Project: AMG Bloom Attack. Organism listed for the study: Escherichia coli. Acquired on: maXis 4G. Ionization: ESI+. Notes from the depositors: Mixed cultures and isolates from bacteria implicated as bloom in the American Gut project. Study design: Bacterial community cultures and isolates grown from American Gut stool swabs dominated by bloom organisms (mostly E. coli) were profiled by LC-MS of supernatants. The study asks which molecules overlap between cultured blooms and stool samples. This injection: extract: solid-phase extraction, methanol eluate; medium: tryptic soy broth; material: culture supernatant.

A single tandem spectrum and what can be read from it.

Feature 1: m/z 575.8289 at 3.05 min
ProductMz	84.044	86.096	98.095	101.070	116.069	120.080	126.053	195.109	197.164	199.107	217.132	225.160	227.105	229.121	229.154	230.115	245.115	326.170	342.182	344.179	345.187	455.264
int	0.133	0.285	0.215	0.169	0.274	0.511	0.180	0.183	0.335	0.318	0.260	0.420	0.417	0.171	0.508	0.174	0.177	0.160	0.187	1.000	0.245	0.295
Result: By mass alone: 116.069 C5H10NO2+, 101.070 C4H9N2O+, 98.095 C6H12N+, 86.096 C5H12N+.
